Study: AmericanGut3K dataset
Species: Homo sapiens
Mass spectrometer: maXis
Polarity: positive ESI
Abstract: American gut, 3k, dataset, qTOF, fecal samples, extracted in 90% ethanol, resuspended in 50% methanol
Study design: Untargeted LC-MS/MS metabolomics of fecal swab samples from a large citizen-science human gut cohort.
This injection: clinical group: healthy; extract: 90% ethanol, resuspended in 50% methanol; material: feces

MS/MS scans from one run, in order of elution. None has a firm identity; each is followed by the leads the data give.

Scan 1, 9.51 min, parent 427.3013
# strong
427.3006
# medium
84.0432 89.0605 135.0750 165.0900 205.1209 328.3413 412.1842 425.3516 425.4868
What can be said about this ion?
Tentative composition C22H44NaO6+. A better scan would help confirm this.

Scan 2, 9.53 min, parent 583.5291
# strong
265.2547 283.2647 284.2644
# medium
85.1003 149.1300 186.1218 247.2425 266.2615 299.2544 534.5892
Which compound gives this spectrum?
Tentative composition C36H71O5+. A better scan would help confirm this.

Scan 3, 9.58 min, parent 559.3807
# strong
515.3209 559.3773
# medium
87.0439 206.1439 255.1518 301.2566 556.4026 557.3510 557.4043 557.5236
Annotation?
Fragments with one fitting formula: 87.0439 C4H7O2+.

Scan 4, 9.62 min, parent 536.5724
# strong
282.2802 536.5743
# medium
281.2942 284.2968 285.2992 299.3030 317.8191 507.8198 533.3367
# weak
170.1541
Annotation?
Tentative composition C36H74NO+. A better scan would help confirm this.

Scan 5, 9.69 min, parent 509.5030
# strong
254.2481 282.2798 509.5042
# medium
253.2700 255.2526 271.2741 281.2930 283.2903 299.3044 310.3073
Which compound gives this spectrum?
Tentative composition C32H65N2O2+. A better scan would help confirm this.
Peak formulas, by exact mass: 509.5042 = C32H65N2O2+ (precursor) | 299.3044 = C18H39N2O+ | 282.2798 = C18H36NO+ | 281.2930 = C18H37N2+ | 271.2741 = C16H35N2O+ | 254.2481 = C16H32NO+
Candidates for C32H64N2O2 [M+H]+, with the chance of each: N-[2-(tetradecanoylamino)ethyl]hexadecanamide, CCCCCCCCCCCCCCCC(=O)NCCNC(=O)CCCCCCCCCCCCC, p=0.09 | N-[4-(tetradecanoylamino)butyl]tetradecanamide, CCCCCCCCCCCCCC(=O)NCCCCNC(=O)CCCCCCCCCCCCC, p=0.03 | not listed, p=0.88

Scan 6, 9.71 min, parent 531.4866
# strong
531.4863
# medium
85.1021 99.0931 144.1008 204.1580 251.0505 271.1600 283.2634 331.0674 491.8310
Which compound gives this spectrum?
Tentative composition C32H64N2NaO2+. Another ion of the same compound would help confirm this.

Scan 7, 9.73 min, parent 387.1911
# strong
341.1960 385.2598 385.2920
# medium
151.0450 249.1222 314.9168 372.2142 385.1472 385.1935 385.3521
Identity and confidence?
Tentative composition C21H27N2O5+. A better scan would help confirm this.

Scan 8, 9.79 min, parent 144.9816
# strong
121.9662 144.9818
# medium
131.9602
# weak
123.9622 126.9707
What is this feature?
Likely inorganic or metal-containing ion.

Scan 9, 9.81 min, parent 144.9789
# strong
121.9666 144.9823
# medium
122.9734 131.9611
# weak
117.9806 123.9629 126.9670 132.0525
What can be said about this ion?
Likely inorganic or metal-containing ion.

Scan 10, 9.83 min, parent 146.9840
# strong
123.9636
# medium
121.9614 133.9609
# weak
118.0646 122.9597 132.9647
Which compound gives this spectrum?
Likely inorganic or metal-containing ion.

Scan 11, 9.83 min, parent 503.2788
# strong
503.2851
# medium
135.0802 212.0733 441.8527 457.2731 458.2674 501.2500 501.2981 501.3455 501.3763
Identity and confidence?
Losses from the precursor: CH2O2 to 457.2731.

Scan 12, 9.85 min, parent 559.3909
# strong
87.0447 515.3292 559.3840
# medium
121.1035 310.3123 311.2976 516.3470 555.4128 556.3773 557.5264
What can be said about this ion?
Fragments with one fitting formula: 87.0447 C4H7O2+.

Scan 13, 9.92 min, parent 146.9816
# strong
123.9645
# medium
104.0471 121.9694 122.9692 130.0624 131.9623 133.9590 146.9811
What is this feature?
Likely inorganic or metal-containing ion.

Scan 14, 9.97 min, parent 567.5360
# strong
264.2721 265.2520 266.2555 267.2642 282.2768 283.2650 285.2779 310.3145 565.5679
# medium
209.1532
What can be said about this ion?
Tentative composition C36H71O4+. Much of the strong signal is not assigned to this ion.

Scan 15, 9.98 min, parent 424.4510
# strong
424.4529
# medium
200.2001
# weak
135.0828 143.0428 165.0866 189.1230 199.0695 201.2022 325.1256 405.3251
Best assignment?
Tentative composition C28H58NO+.

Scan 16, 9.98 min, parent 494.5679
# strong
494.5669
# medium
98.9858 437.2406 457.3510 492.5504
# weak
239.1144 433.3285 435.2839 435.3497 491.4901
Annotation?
Tentative composition C34H72N+. A better scan would help confirm this.

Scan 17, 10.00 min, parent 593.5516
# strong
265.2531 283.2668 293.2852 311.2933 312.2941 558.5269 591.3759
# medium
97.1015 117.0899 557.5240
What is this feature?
Tentative composition C38H73O4+.

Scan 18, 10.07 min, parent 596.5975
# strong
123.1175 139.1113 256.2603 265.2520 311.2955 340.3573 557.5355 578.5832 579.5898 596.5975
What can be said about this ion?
Tentative composition C38H78NO3+.

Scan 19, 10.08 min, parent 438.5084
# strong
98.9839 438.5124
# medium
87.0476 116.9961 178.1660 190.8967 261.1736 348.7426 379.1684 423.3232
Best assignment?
Likely inorganic or metal-containing ion.

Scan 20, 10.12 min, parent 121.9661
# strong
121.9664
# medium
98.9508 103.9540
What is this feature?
Likely inorganic or metal-containing ion. A better scan would help confirm this.

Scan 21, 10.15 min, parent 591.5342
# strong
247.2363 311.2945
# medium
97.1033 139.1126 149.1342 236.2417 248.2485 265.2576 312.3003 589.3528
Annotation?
Tentative composition C38H71O4+.
Peak formulas, by exact mass: 311.2945 = C20H39O2+

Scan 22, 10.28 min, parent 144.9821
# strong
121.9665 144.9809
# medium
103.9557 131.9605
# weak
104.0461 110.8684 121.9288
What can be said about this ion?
Likely inorganic or metal-containing ion.

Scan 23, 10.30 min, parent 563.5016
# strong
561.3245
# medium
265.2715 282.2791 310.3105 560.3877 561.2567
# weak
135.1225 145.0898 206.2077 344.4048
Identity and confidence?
Ion formula C36H67O4+; adduct and structure open. A better scan would help confirm this. Much of the strong signal is not assigned to this ion.

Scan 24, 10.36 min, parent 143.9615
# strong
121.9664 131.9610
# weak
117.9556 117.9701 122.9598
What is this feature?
Probably not a sample metabolite as such: iron adduct ion, FeC2H4N2O2+. A better scan would help confirm this.

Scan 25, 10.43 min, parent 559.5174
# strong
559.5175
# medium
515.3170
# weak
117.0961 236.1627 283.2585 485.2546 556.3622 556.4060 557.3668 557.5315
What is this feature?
Tentative composition C34H68N2NaO2+. Another ion of the same compound would help confirm this.

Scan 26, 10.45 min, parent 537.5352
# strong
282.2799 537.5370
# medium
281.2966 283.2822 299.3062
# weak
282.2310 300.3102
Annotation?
Tentatively N-[2-(hexadecanoylamino)ethyl]hexadecanamide, CCCCCCCCCCCCCCCC(=O)NCCNC(=O)CCCCCCCCCCCCCCC or a related isomer (C34H68N2O2, [M+H]+).
Peak formulas, by exact mass: 537.5370 = C34H69N2O2+ (precursor) | 299.3062 = C18H39N2O+ | 282.2799 = C18H36NO+
Candidates for C34H68N2O2 [M+H]+, with the chance of each: N-[2-(hexadecanoylamino)ethyl]hexadecanamide, CCCCCCCCCCCCCCCC(=O)NCCNC(=O)CCCCCCCCCCCCCCC, p=0.68 | not listed, p=0.32

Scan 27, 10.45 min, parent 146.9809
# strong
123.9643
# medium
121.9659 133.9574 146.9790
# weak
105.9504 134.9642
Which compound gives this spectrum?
Likely inorganic or metal-containing ion.

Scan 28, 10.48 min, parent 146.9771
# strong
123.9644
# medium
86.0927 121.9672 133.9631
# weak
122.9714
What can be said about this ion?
Likely inorganic or metal-containing ion.
